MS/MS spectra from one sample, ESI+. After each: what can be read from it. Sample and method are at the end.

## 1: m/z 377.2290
Mz = 86.096; int = 1.000; assignment = C5H12N+ / Mz = 323.196; int = 0.909; assignment = C17H27N2O4+ (loss of 3 H2O)
Mz = 70.065; int = 0.692; assignment = C4H8N+ / Mz = 200.127; int = 0.400
Mz = 72.081; int = 0.329; assignment = C4H10N+ / Mz = 164.107; int = 0.323; assignment = C10H14NO+
Mz = 84.081; int = 0.294; assignment = C5H10N+ / Mz = 84.044; int = 0.199; assignment = C4H6NO+
Mz = 120.081; int = 0.198; assignment = C8H10N+ / Mz = 110.071; int = 0.177
Mz = 136.076; int = 0.168; assignment = C8H10NO+ / Mz = 166.123; int = 0.159; assignment = C10H16NO+
Mz = 96.044; int = 0.149; assignment = C5H6NO+ / Mz = 116.070; int = 0.131; assignment = C5H10NO2+
Mz = 74.060; int = 0.116; assignment = C3H8NO+ / Mz = 104.053; int = 0.115
Mz = 130.086; int = 0.104; assignment = C6H12NO2+ / Mz = 173.128; int = 0.091; assignment = C8H17N2O2+
Mz = 102.055; int = 0.090; assignment = C4H8NO2+ / Mz = 129.102; int = 0.090; assignment = C6H13N2O+
Mz = 147.113; int = 0.086; assignment = C6H15N2O2+ / Mz = 341.207; int = 0.085; assignment = C17H29N2O5+ (loss of 2 H2O)
Ion C17H33N2O7+, likely [M+H]+ of C17H32N2O7; structure open. (p = 0.86). It comes off at 125 s.

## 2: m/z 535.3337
Mz = 86.096; int = 1.000; assignment = C5H12N+ / Mz = 70.065; int = 0.410; assignment = C4H8N+
Mz = 72.081; int = 0.236; assignment = C4H10N+ / Mz = 84.081; int = 0.231; assignment = C5H10N+
Mz = 129.102; int = 0.180; assignment = C6H13N2O+ / Mz = 136.076; int = 0.151; assignment = C8H10NO+
Mz = 120.081; int = 0.119; assignment = C8H10N+ / Mz = 157.133; int = 0.118; assignment = C8H17N2O+
Mz = 110.071; int = 0.114; assignment = C5H8N3+ / Mz = 147.113; int = 0.104; assignment = C6H15N2O2+
Mz = 185.129; int = 0.103; assignment = C9H17N2O2+ / Mz = 130.086; int = 0.100; assignment = C6H12NO2+
Mz = 84.044; int = 0.093; assignment = C4H6NO+ / Mz = 499.313; int = 0.087; assignment = C24H43N4O7+ (loss of 2 H2O)
Mz = 199.181; int = 0.078; assignment = C11H23N2O+ / Mz = 397.280; int = 0.077
Mz = 128.071; int = 0.075; assignment = C6H10NO2+ / Mz = 116.071; int = 0.065; assignment = C5H10NO2+
Mz = 373.282; int = 0.061; assignment = C18H37N4O4+ (loss of C6H10O5) / Mz = 169.134; int = 0.056; assignment = C9H17N2O+
Mz = 223.182; int = 0.053; assignment = C13H23N2O+ / Mz = 212.129; int = 0.051; assignment = C11H18NO3+
Ion C24H47N4O9+, likely [M+H]+ of C24H46N4O9; structure open. (p = 0.82). It comes off at 158 s.

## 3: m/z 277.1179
Mz = 118.068; int = 1.000 / Mz = 120.081; int = 0.934; assignment = C8H10N+ (loss of C6H7NO4)
Mz = 70.065; int = 0.668; assignment = C4H8N+ / Mz = 231.113; int = 0.365; assignment = C13H15N2O2+ (loss of CH2O2)
Mz = 86.097; int = 0.310; assignment = C5H12N+ (loss of C9H5NO4) / Mz = 72.081; int = 0.200; assignment = C4H10N+
Mz = 84.044; int = 0.198; assignment = C4H6NO+ (loss of C10H11NO3) / Mz = 84.081; int = 0.174; assignment = C5H10N+ (loss of C9H7NO4)
Mz = 259.108; int = 0.143; assignment = C14H15N2O3+ (loss of H2O) / Mz = 110.071; int = 0.102
Mz = 186.091; int = 0.082; assignment = C12H12NO+ (loss of C2H5NO3) / Mz = 277.117; int = 0.080; assignment = C14H17N2O4+ (precursor)
Mz = 129.102; int = 0.080; assignment = C6H13N2O+ (loss of C8H4O3) / Mz = 116.070; int = 0.077; assignment = C5H10NO2+ (loss of C9H7NO2)
Mz = 231.150; int = 0.073 / Mz = 188.071; int = 0.064; assignment = C11H10NO2+ (loss of C3H7NO2)
Mz = 121.084; int = 0.056
Ion formula C14H17N2O4+; adduct and structure open. Likely class: Carboxylic acids and derivatives. (p = 1.00). It comes off at 125 s.

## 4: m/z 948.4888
Mz = 86.097; int = 1.000; assignment = C5H12N+ / Mz = 70.065; int = 0.903; assignment = C4H8N+
Mz = 169.097; int = 0.839; assignment = C8H13N2O2+ / Mz = 141.103; int = 0.487; assignment = C7H13N2O+
Mz = 126.055; int = 0.417; assignment = C6H8NO2+ / Mz = 159.092; int = 0.416; assignment = C10H11N2+
Mz = 120.081; int = 0.366; assignment = C8H10N+ / Mz = 136.076; int = 0.322; assignment = C8H10NO+
Mz = 84.044; int = 0.316; assignment = C4H6NO+ / Mz = 173.129; int = 0.282; assignment = C8H17N2O2+
Mz = 72.081; int = 0.273; assignment = C4H10N+ / Mz = 316.151; int = 0.236
Mz = 75.044; int = 0.235; assignment = C3H7O2+ / Mz = 84.081; int = 0.229; assignment = C5H10N+
Mz = 201.124; int = 0.214; assignment = C9H17N2O3+ / Mz = 245.130; int = 0.114; assignment = C14H17N2O2+
Mz = 486.270; int = 0.112 / Mz = 129.102; int = 0.111; assignment = C6H13N2O+
Mz = 205.098; int = 0.100; assignment = C11H13N2O2+ / Mz = 282.182; int = 0.095; assignment = C14H24N3O3+
Mz = 202.081; int = 0.084; assignment = C7H12N3O4+ / Mz = 217.134; int = 0.082; assignment = C13H17N2O+
Ion C47H66N9O12+, likely [M+H]+ of C47H65N9O12; structure open. (p = 0.80). It comes off at 251 s.

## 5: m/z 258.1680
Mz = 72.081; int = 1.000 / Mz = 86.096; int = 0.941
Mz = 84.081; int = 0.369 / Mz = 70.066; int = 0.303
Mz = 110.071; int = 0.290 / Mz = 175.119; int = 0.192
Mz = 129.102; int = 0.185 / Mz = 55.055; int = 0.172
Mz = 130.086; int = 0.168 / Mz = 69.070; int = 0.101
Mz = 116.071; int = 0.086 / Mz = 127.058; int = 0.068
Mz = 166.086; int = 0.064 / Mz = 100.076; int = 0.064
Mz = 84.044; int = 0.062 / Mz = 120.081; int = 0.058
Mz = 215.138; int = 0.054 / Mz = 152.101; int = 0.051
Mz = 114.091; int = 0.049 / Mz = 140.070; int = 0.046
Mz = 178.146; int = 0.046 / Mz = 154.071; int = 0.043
Small ions: 86.096 C5H12N+, 84.044 C4H6NO+, 72.081 C4H10N+, 55.055 C4H7+. Often a marker: 86.096 (leucine or isoleucine immonium); isomers are possible. It comes off at 64 s.

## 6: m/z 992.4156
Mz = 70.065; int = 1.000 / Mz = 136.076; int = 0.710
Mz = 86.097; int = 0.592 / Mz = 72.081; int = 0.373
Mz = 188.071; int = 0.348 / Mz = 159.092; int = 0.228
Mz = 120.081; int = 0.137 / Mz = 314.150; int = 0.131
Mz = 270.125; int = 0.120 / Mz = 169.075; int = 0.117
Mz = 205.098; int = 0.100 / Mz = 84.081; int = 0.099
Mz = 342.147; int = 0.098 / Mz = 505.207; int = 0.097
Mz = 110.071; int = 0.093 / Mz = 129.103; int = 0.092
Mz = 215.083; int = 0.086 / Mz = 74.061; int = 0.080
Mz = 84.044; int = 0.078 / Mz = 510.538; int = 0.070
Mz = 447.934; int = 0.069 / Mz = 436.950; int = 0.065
Small ions: 159.092 C10H11N2+, 129.103 C6H13N2O+, 120.081 C8H10N+, 86.097 C5H12N+, 84.081 C5H10N+, 84.044 C4H6NO+, 74.061 C3H8NO+, 72.081 C4H10N+, 70.065 C4H8N+. Often a marker: 159.092 (tryptophan immonium), 86.097 (leucine or isoleucine immonium), 70.065 (proline immonium); isomers are possible. It comes off at 223 s.

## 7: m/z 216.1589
Mz = 72.081; int = 1.000; assignment = C4H10N+ (loss of C7H12O3) / Mz = 130.061; int = 0.702
Mz = 86.097; int = 0.649; assignment = C5H12N+ (loss of C6H10O3) / Mz = 84.081; int = 0.474; assignment = C5H10N+ (loss of C6H12O3)
Mz = 170.154; int = 0.373; assignment = C10H20NO+ (loss of CH2O2) / Mz = 130.086; int = 0.335; assignment = C6H12NO2+ (loss of C5H10O)
Mz = 70.065; int = 0.305; assignment = C4H8N+ (loss of C7H14O3) / Mz = 143.118; int = 0.266
Mz = 129.102; int = 0.200 / Mz = 110.071; int = 0.098
Mz = 152.071; int = 0.093 / Mz = 69.070; int = 0.091; assignment = C5H9+ (loss of C6H13NO3)
Mz = 147.113; int = 0.090 / Mz = 113.060; int = 0.090; assignment = C6H9O2+ (loss of C5H13NO)
Mz = 88.039; int = 0.084; assignment = C3H6NO2+ (loss of C8H16O) / Mz = 84.960; int = 0.080
Mz = 121.065; int = 0.066; assignment = C8H9O+ (loss of C3H13NO2) / Mz = 116.071; int = 0.060; assignment = C5H10NO2+ (loss of C6H12O)
Mz = 100.051; int = 0.058 / Mz = 152.039; int = 0.055
Mz = 102.092; int = 0.048; assignment = C5H12NO+ (loss of C6H10O2) / Mz = 142.050; int = 0.048
Ion C11H22NO3+, likely [M+H]+ of C11H21NO3; structure open. Likely class: Carboxylic acids and derivatives. (p = 0.81). It comes off at 55 s.

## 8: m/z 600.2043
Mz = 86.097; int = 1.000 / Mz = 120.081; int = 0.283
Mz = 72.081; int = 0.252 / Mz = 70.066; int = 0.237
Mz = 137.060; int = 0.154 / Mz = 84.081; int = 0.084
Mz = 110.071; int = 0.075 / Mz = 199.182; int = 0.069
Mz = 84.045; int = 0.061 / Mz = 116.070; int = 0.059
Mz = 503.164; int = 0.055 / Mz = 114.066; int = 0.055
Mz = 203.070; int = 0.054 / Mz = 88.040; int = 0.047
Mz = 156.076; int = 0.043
Small ions: 120.081 C8H10N+, 116.070 C5H10NO2+, 86.097 C5H12N+, 84.081 C5H10N+, 84.045 C4H6NO+, 72.081 C4H10N+, 70.066 C4H8N+. Often a marker: 120.081 (phenylalanine immonium), 86.097 (leucine or isoleucine immonium), 70.066 (proline immonium); isomers are possible. It comes off at 236 s.

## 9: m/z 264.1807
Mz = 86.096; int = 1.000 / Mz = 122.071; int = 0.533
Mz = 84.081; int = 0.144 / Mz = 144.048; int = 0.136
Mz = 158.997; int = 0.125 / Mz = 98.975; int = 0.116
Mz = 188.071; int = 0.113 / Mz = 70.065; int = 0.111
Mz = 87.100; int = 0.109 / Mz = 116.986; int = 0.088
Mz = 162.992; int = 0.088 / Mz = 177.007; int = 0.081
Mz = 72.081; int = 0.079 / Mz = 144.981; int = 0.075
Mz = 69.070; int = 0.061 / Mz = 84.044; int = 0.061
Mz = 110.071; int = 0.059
Small ions: 86.096 C5H12N+, 84.081 C5H10N+, 72.081 C4H10N+, 70.065 C4H8N+, 69.070 C5H9+. Often a marker: 86.096 (leucine or isoleucine immonium); isomers are possible. It comes off at 62 s.

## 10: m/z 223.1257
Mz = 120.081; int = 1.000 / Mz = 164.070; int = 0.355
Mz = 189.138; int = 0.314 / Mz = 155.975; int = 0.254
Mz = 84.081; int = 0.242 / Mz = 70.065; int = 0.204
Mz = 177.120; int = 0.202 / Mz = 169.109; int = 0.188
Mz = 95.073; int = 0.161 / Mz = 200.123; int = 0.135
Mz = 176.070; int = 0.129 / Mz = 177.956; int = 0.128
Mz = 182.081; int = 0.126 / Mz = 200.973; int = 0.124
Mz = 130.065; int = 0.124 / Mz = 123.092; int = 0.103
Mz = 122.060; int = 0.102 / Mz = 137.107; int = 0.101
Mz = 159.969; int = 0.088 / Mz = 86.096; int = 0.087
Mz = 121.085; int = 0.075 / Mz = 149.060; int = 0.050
Precursor loses H2S to 189.138, CH2O2 to 177.120. Small ions: 137.107 C8H13N2+, 123.092 C7H11N2+, 120.081 C8H10N+, 86.096 C5H12N+, 84.081 C5H10N+, 70.065 C4H8N+. Often a marker: 120.081 (phenylalanine immonium), 84.081 (lysine or pipecolate immonium), 70.065 (proline immonium); isomers are possible. It comes off at 134 s.

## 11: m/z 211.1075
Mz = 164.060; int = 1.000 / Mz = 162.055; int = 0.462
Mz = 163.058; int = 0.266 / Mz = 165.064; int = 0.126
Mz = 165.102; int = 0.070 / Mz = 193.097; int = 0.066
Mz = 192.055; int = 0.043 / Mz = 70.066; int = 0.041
Best ion formula, uncertain: C10H15N2O3+. Some main peaks are unassigned, so the spectrum may be mixed. It comes off at 92 s.

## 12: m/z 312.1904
Mz = 70.065; int = 1.000; assignment = C4H8N+ / Mz = 136.076; int = 0.915; assignment = C8H10NO+ (loss of C7H16N2O3)
Mz = 104.053; int = 0.792 / Mz = 276.123; int = 0.657
Mz = 169.133; int = 0.625; assignment = C9H17N2O+ (loss of C6H9NO3) / Mz = 294.133; int = 0.562
Mz = 86.097; int = 0.527; assignment = C5H12N+ / Mz = 84.081; int = 0.500; assignment = C5H10N+
Mz = 248.128; int = 0.493; assignment = C14H18NO3+ (loss of CH8N2O) / Mz = 120.081; int = 0.436; assignment = C8H10N+ (loss of C7H16N2O4)
Mz = 56.050; int = 0.314; assignment = C3H6N+ / Mz = 197.128; int = 0.262; assignment = C10H17N2O2+ (loss of C5H9NO2)
Mz = 72.081; int = 0.246; assignment = C4H10N+ / Mz = 116.071; int = 0.229; assignment = C5H10NO2+ (loss of C10H16N2O2)
Mz = 199.069; int = 0.227 / Mz = 213.124; int = 0.213; assignment = C10H17N2O3+ (loss of C5H9NO)
Mz = 182.082; int = 0.189; assignment = C9H12NO3+ (loss of C6H14N2O) / Mz = 129.102; int = 0.177; assignment = C6H13N2O+ (loss of C9H13NO3)
Mz = 110.072; int = 0.172; assignment = C5H8N3+ / Mz = 130.086; int = 0.168; assignment = C6H12NO2+ (loss of C9H14N2O2)
Mz = 140.071; int = 0.164; assignment = C7H10NO2+ (loss of C8H16N2O2) / Mz = 91.054; int = 0.160; assignment = C7H7+
Best ion formula, uncertain: C15H26N3O4+. This scan alone may not settle the call. (p = 0.73). It comes off at 44 s.

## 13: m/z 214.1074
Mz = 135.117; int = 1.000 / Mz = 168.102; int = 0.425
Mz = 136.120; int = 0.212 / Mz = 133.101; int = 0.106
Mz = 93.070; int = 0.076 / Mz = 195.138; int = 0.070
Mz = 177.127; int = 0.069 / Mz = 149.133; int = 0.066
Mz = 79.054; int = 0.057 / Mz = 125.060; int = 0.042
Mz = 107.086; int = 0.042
Ion C10H16NO4+, likely [M+H]+ of C10H15NO4; structure open. It comes off at 159 s.

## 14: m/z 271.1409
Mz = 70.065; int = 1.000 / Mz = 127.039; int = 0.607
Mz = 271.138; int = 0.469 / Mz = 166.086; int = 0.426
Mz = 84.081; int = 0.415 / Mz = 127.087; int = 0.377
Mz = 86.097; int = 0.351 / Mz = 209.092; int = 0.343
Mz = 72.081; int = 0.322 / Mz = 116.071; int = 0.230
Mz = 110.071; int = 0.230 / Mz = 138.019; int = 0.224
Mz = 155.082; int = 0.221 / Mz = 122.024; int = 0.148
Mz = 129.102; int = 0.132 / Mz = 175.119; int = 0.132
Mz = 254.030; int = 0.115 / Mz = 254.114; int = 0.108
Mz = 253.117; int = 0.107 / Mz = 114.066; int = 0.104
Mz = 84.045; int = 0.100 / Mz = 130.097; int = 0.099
Precursor loses NH3 to 254.114. Small ions: 116.071 C5H10NO2+, 86.097 C5H12N+, 84.081 C5H10N+, 84.045 C4H6NO+, 72.081 C4H10N+, 70.065 C4H8N+. Often a marker: 86.097 (leucine or isoleucine immonium), 84.081 (lysine or pipecolate immonium), 70.065 (proline immonium); isomers are possible. It comes off at 28 s.

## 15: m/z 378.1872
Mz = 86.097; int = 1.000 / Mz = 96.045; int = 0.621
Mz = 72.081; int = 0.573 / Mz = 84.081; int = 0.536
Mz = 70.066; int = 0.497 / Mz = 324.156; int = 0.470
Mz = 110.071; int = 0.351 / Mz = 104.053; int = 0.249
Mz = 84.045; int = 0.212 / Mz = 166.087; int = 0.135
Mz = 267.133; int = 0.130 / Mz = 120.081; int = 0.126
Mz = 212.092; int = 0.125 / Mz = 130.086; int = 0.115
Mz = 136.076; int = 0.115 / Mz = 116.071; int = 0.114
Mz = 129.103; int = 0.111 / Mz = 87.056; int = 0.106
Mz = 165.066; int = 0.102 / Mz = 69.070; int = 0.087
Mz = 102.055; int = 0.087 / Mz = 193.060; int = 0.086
Formula candidates: C15H28N3O8+, score 0.21. Precursor loses 3 H2O to 324.156. Small ions: 129.103 C6H13N2O+, 120.081 C8H10N+, 116.071 C5H10NO2+, 102.055 C4H8NO2+, 87.056 C3H7N2O+, 86.097 C5H12N+, 84.081 C5H10N+, 84.045 C4H6NO+, 72.081 C4H10N+, 70.066 C4H8N+, 69.070 C5H9+. Often a marker: 86.097 (leucine or isoleucine immonium), 84.081 (lysine or pipecolate immonium), 84.045 (glutamate or glutamine fragment); isomers are possible. It comes off at 46 s.

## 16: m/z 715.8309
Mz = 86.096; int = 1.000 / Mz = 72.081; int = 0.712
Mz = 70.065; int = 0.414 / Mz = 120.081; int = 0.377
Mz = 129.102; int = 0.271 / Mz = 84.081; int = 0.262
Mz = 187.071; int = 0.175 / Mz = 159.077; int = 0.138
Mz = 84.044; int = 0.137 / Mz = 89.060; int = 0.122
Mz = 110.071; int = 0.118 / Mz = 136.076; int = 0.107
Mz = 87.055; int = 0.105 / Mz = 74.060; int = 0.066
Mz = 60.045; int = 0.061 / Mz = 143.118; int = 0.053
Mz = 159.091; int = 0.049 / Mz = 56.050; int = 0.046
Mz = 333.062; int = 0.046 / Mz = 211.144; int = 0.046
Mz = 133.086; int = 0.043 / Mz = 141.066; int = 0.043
Small ions: 120.081 C8H10N+, 89.060 C4H9O2+, 87.055 C3H7N2O+, 86.096 C5H12N+, 84.081 C5H10N+, 84.044 C4H6NO+, 74.060 C3H8NO+, 72.081 C4H10N+, 70.065 C4H8N+, 60.045 C2H6NO+. Often a marker: 120.081 (phenylalanine immonium), 86.096 (leucine or isoleucine immonium), 84.081 (lysine or pipecolate immonium); isomers are possible. It comes off at 215 s.

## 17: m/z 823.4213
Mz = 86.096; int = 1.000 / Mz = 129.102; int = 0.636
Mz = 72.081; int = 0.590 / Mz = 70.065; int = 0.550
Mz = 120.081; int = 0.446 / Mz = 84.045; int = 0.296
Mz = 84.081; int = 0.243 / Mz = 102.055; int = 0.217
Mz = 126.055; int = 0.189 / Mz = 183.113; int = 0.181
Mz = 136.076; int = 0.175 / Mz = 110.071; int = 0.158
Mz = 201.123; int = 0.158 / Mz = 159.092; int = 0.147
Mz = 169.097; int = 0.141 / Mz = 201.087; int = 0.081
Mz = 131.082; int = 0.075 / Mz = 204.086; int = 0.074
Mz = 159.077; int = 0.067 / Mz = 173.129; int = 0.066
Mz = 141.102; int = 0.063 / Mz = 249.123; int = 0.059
Small ions: 159.092 C10H11N2+, 120.081 C8H10N+, 102.055 C4H8NO2+, 86.096 C5H12N+, 84.081 C5H10N+, 84.045 C4H6NO+, 72.081 C4H10N+, 70.065 C4H8N+. Often a marker: 120.081 (phenylalanine immonium), 86.096 (leucine or isoleucine immonium), 84.081 (lysine or pipecolate immonium); isomers are possible. It comes off at 198 s.

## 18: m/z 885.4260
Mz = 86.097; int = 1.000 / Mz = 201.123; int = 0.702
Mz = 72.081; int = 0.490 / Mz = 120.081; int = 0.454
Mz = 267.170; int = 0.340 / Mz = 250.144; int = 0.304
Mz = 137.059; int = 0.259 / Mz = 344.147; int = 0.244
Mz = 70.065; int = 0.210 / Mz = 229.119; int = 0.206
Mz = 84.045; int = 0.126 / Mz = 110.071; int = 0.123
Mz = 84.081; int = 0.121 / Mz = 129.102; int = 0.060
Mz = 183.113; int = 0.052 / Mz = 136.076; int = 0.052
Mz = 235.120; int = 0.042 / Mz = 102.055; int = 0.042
Small ions: 120.081 C8H10N+, 86.097 C5H12N+, 84.081 C5H10N+, 84.045 C4H6NO+, 72.081 C4H10N+, 70.065 C4H8N+. Often a marker: 120.081 (phenylalanine immonium), 86.097 (leucine or isoleucine immonium), 70.065 (proline immonium); isomers are possible. It comes off at 254 s.

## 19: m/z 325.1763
Mz = 84.081; int = 1.000; assignment = C5H10N+ / Mz = 86.097; int = 0.865; assignment = C5H12N+
Mz = 70.065; int = 0.787; assignment = C4H8N+ / Mz = 72.081; int = 0.734; assignment = C4H10N+
Mz = 120.081; int = 0.717; assignment = C8H10N+ / Mz = 100.076; int = 0.407; assignment = C5H10NO+
Mz = 129.102; int = 0.365; assignment = C6H13N2O+ (loss of C10H12O4) / Mz = 136.076; int = 0.339; assignment = C8H10NO+ (loss of C8H15NO4)
Mz = 213.124; int = 0.333; assignment = C10H17N2O3+ (loss of C6H8O2) / Mz = 130.086; int = 0.301; assignment = C6H12NO2+ (loss of C10H13NO3)
Mz = 84.045; int = 0.297; assignment = C4H6NO+ / Mz = 110.071; int = 0.290
Mz = 122.071; int = 0.267 / Mz = 116.070; int = 0.265; assignment = C5H10NO2+
Mz = 325.178; int = 0.264; assignment = C16H25N2O5+ (precursor) / Mz = 175.119; int = 0.230
Mz = 182.081; int = 0.223; assignment = C9H12NO3+ (loss of C7H13NO2) / Mz = 166.086; int = 0.221; assignment = C9H12NO2+ (loss of C7H13NO3)
Mz = 85.029; int = 0.186; assignment = C4H5O2+ / Mz = 165.054; int = 0.177; assignment = C9H9O3+ (loss of C7H16N2O2)
Mz = 302.017; int = 0.176 / Mz = 307.130; int = 0.161
Best ion formula, uncertain: C16H25N2O5+. (p = 0.55). It comes off at 32 s.

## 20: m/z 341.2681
Mz = 182.118; int = 1.000 / Mz = 109.065; int = 0.844; assignment = C7H9O+
Mz = 81.070; int = 0.301; assignment = C6H9+ / Mz = 121.101; int = 0.252; assignment = C9H13+
Mz = 114.055; int = 0.242 / Mz = 95.086; int = 0.233; assignment = C7H11+
Mz = 95.049; int = 0.222; assignment = C6H7O+ / Mz = 111.081; int = 0.179; assignment = C7H11O+
Mz = 93.070; int = 0.169; assignment = C7H9+ / Mz = 109.101; int = 0.164; assignment = C8H13+
Mz = 107.086; int = 0.163; assignment = C8H11+ / Mz = 83.086; int = 0.128; assignment = C6H11+
Mz = 149.133; int = 0.125; assignment = C11H17+ (loss of C9H20O4) / Mz = 123.117; int = 0.125; assignment = C9H15+
Mz = 69.070; int = 0.122; assignment = C5H9+ / Mz = 97.065; int = 0.109; assignment = C6H9O+
Mz = 74.072; int = 0.102 / Mz = 209.190; int = 0.093; assignment = C14H25O+ (loss of C6H12O3)
Mz = 135.117; int = 0.077; assignment = C10H15+ / Mz = 165.091; int = 0.054; assignment = C10H13O2+ (loss of C10H24O2)
Mz = 305.247; int = 0.054; assignment = C20H33O2+ (loss of 2 H2O) / Mz = 105.070; int = 0.053; assignment = C8H9+
Best ion formula, uncertain: C20H37O4+. (p = 0.53). It comes off at 240 s.

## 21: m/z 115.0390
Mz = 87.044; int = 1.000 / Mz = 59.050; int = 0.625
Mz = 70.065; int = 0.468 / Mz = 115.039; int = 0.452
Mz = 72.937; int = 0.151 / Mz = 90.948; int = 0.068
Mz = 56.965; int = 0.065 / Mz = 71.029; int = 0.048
Precursor loses CO to 87.044. Small ions: 87.044 C4H7O2+, 59.050 C3H7O+. It comes off at 27 s.

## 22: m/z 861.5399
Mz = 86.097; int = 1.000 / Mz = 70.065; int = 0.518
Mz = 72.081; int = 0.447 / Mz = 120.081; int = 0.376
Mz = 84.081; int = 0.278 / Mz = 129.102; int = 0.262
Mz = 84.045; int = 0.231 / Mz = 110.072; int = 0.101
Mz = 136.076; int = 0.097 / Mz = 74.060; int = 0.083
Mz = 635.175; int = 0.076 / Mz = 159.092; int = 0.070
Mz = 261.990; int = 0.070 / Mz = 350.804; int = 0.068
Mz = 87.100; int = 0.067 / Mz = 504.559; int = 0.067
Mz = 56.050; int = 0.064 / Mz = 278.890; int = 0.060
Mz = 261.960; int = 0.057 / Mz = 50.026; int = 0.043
Small ions: 120.081 C8H10N+, 86.097 C5H12N+, 84.081 C5H10N+, 84.045 C4H6NO+, 74.060 C3H8NO+, 72.081 C4H10N+, 70.065 C4H8N+, 56.050 C3H6N+. Often a marker: 120.081 (phenylalanine immonium), 86.097 (leucine or isoleucine immonium), 84.081 (lysine or pipecolate immonium); isomers are possible. It comes off at 241 s.
